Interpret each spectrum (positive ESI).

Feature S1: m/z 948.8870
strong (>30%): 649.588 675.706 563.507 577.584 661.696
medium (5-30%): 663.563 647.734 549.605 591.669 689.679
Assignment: Ion formula probably C60H118NO6+. Retention time: 73.3 min.

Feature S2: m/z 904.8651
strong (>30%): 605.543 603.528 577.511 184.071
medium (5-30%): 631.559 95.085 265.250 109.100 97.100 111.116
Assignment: By mass alone: 111.116 C8H15+, 109.100 C8H13+, 97.100 C7H13+, 95.085 C7H11+. Formula: undetermined. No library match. Retention time: 73.3 min.

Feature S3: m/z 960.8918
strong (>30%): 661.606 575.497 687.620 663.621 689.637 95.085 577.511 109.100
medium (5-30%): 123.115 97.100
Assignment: By mass alone: 123.115 C9H15+, 109.100 C8H13+, 97.100 C7H13+, 95.085 C7H11+. Formula: undetermined. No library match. Retention time: 73.3 min.

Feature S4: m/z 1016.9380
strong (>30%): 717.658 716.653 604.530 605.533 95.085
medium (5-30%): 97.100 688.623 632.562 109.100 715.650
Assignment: By mass alone: 109.100 C8H13+, 97.100 C7H13+, 95.085 C7H11+. Formula: undetermined. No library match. Retention time: 73.4 min.

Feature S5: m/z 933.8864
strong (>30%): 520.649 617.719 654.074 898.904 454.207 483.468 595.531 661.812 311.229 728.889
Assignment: Ion formula probably C59H117N2O5+. This ion alone may not settle the call. Retention time: 73.4 min.

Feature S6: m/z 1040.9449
strong (>30%): 741.667 [C49H89O4+] 713.635 [C47H85O4+] 95.085 [C7H11+] 629.544 [C41H73O4+] 109.100 [C8H13+] 631.559 [C41H75O4+] 97.100 [C7H13+] 121.100 [C9H13+] 657.575 [C43H77O4+] 715.649
Assignment: Ion formula probably C67H126NO6+. Retention time: 73.5 min.

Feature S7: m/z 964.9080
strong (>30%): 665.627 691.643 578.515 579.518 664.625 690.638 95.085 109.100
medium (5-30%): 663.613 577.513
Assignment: By mass alone: 109.100 C8H13+, 95.085 C7H11+. Formula: undetermined. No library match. Retention time: 73.5 min.

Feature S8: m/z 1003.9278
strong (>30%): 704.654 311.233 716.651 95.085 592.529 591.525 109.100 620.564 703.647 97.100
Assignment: By mass alone: 109.100 C8H13+, 97.100 C7H13+, 95.085 C7H11+. Formula: undetermined. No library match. Retention time: 73.6 min.

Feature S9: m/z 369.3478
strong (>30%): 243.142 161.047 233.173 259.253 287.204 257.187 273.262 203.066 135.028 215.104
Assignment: Ion formula C27H45+; adduct and structure open. A better scan would help confirm this. Some main peaks are unassigned, so the spectrum may be mixed. Retention time: 73.6 min.

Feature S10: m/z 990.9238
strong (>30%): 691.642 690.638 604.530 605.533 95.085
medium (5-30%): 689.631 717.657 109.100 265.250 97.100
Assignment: By mass alone: 109.100 C8H13+, 97.100 C7H13+, 95.085 C7H11+. Formula: undetermined. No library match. Retention time: 73.7 min.

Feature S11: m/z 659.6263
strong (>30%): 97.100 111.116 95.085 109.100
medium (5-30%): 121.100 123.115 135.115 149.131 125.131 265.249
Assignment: Ranked ion formulas (unconfirmed): C44H83O3+ 0.57. If C44H83O3+: main product ions: 265.249 C18H33O+, 149.131 C11H17+, 135.115 C10H15+, 125.131 C9H17+, 123.115 C9H15+, 121.100 C9H13+, 111.116 C8H15+, 109.100 C8H13+, 97.100 C7H13+, 95.085 C7H11+. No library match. Retention time: 73.7 min.

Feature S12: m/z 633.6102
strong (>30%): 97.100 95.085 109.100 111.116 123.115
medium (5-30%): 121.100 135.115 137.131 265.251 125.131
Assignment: By mass alone: 137.131 C10H17+, 135.115 C10H15+, 125.131 C9H17+, 123.115 C9H15+, 121.100 C9H13+, 111.116 C8H15+, 109.100 C8H13+, 97.100 C7H13+, 95.085 C7H11+. Ranked ion formulas (unconfirmed): C42H81O3+ 0.22. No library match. Retention time: 73.7 min.

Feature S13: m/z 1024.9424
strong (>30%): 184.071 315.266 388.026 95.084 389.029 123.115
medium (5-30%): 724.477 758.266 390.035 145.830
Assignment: By mass alone: 123.115 C9H15+, 95.084 C7H11+. Formula: undetermined. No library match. Retention time: 73.8 min.

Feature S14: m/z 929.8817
strong (>30%): 97.100 [C7H13+] 95.085 [C7H11+] 111.116 [C8H15+] 257.245 [C16H33O2+] 109.100 [C8H13+] 135.115 [C10H15+]
medium (5-30%): 121.100 [C9H13+] 149.131 [C11H17+] 123.116 [C9H15+] 107.084 [C8H11+]
Assignment: Ion C61H117O5+, likely [M+H]+ of C61H116O5; structure open. Retention time: 73.8 min.

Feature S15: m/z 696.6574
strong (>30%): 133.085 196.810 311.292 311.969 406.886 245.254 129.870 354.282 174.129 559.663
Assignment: Ion formula probably C47H86NO2+. A better scan would help confirm this. Retention time: 73.9 min.

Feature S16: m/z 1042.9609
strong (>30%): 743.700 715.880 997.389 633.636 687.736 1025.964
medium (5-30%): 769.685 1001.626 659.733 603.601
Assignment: Ion formula C67H128NO6+; adduct and structure open. A better scan would help confirm this. Retention time: 73.9 min.

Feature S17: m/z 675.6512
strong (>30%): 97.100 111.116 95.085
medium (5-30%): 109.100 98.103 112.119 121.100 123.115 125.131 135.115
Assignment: By mass alone: 135.115 C10H15+, 125.131 C9H17+, 123.115 C9H15+, 121.100 C9H13+, 111.116 C8H15+, 109.100 C8H13+, 97.100 C7H13+, 95.085 C7H11+. Formula: undetermined. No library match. Retention time: 74.0 min.

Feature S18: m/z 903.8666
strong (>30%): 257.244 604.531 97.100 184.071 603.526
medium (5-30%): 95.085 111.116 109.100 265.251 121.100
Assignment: By mass alone: 121.100 C9H13+, 111.116 C8H15+, 109.100 C8H13+, 97.100 C7H13+, 95.085 C7H11+. Formula: undetermined. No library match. Retention time: 74.0 min.

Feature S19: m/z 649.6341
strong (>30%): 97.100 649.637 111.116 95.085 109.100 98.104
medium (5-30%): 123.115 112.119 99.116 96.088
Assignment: By mass alone: 123.115 C9H15+, 111.116 C8H15+, 109.100 C8H13+, 99.116 C7H15+, 97.100 C7H13+, 95.085 C7H11+. Ranked ion formulas (unconfirmed): C45H81N2+ 0.15. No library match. Retention time: 74.0 min.

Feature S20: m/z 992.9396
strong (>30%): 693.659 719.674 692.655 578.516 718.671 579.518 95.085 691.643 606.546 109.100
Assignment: By mass alone: 109.100 C8H13+, 95.085 C7H11+. Formula: undetermined. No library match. Retention time: 74.1 min.

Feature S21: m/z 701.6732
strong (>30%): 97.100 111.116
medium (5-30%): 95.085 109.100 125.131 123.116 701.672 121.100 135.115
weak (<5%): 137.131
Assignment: Ranked ion formulas (unconfirmed): C47H89O3+ 0.82. The first would be C47H88O3 as [M+H]+. If C47H89O3+: assigned ions: 137.131 C10H17+, 135.115 C10H15+, 125.131 C9H17+, 123.116 C9H15+, 121.100 C9H13+, 111.116 C8H15+, 109.100 C8H13+, 97.100 C7H13+, 95.085 C7H11+. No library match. Retention time: 74.4 min.

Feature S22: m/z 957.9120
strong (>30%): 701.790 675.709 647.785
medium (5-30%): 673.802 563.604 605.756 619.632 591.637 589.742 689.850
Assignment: Ion formula probably C63H121O5+. A better scan would help confirm this. Retention time: 74.5 min.

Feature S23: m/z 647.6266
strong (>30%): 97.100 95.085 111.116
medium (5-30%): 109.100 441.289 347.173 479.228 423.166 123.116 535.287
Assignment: By mass alone: 123.116 C9H15+, 111.116 C8H15+, 109.100 C8H13+, 97.100 C7H13+, 95.085 C7H11+. Ranked ion formulas (unconfirmed): C43H83O3+ 0.23. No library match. Retention time: 74.5 min.

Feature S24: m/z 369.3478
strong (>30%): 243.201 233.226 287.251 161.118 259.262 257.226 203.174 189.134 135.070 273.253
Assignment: Ion formula C27H45+; adduct and structure open. A better scan would help confirm this. Some main peaks are unassigned, so the spectrum may be mixed. Retention time: 74.7 min.

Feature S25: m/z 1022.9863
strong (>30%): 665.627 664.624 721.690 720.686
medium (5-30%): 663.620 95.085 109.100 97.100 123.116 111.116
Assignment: Ion formula probably C65H130NO6+. What was isolated is the M+2 isotope of that ion. Retention time: 75.2 min.

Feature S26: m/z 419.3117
strong (>30%): 149.022 [C8H5O3+]
medium (5-30%): 135.079 [C9H11O+] 95.084 [C7H11+] 117.069 [C9H9+] 123.116 [C9H15+]
weak (<5%): 360.836 97.099 260.889 338.861 401.310
Assignment: Ion C26H43O4+, likely [M+H]+ of C26H42O4; structure open. Class: Benzene and substituted derivatives. Retention time: 75.3 min.
Structure candidates for C26H42O4 [M+H]+, most likely first: Diisononyl phthalate, CC(C)CCCCCCOC(=O)c1ccccc1C(=O)OCCCCCCC(C)C, p=0.30 | Dinonyl phthalate, CCCCCCCCCOC(=O)c1ccccc1C(=O)OCCCCCCCCC, p=0.03 | Octyl decyl phthalate, CCCCCCCCCCOC(=O)c1ccccc1C(=O)OCCCCCCCC, p=0.03 | something else, p=0.64

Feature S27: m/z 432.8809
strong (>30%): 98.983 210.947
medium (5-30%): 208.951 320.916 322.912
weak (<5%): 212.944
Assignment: Likely inorganic or metal-containing ion. Retention time: 75.7 min.

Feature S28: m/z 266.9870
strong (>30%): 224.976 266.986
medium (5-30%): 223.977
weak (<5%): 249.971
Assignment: Likely inorganic or metal-containing ion. Retention time: 75.7 min.

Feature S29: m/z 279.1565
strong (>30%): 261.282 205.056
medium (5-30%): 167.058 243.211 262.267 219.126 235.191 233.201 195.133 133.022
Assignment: Ion formula C16H23O4+; adduct and structure open. A better scan would help confirm this. Some main peaks are unassigned, so the spectrum may be mixed. Retention time: 75.8 min.

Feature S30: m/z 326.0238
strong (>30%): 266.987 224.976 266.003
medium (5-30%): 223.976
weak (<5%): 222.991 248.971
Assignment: Likely inorganic or metal-containing ion. A better scan would help confirm this. Retention time: 76.0 min.

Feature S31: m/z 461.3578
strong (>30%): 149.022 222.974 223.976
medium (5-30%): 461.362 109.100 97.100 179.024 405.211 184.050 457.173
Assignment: Ion formula probably C29H49O4+. A better scan would help confirm this. Retention time: 76.2 min.

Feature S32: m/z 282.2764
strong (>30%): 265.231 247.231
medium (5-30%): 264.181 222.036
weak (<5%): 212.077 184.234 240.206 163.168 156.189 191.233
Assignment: Ion formula probably C18H36NO+. Some main peaks are unassigned, so the spectrum may be mixed. Retention time: 76.2 min.

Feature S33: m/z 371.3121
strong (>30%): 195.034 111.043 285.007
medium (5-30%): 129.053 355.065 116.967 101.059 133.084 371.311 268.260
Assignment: Ion formula C22H43O4+; adduct and structure open. Retention time: 76.2 min.

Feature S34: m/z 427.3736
strong (>30%): 111.043 [C6H7O2+] 101.059 [C5H9O2+] 129.053 [C6H9O3+]
medium (5-30%): 312.919 139.111 [C9H15O+] 121.099 [C9H13+] 109.100 [C8H13+]
weak (<5%): 234.109 185.115 [C10H17O3+] 147.064 [C6H11O4+]
Assignment: Ion C26H51O4+, likely [M+H]+ of C26H50O4; structure open. Class: Fatty Acyls. Retention time: 76.3 min.
Structure candidates for C26H50O4 [M+H]+, most likely first: bis(8-methylnonyl) hexanedioate, CC(C)CCCCCCCOC(=O)CCCCC(=O)OCCCCCCCC(C)C, p=0.21 | didecyl hexanedioate, CCCCCCCCCCOC(=O)CCCCC(=O)OCCCCCCCCCC, p=0.08 | bis(5-methyl-2-propan-2-ylhexyl) hexanedioate, CC(C)CCC(COC(=O)CCCCC(=O)OCC(CCC(C)C)C(C)C)C(C)C, p=0.03 | something else, p=0.68

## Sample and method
Organism or sample type: Homo sapiens
Mass spectrometer: LTQ Orbitrap Velos
Study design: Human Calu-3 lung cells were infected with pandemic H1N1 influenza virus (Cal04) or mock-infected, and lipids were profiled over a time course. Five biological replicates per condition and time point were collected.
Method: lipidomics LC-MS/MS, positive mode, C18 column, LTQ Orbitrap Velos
Material: cultured lung cells, lipid extract
Time: 24 h
Treatment: pandemic H1N1 influenza virus (Cal04)
Extract: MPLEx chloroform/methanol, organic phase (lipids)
Strain: Calu-3
Title: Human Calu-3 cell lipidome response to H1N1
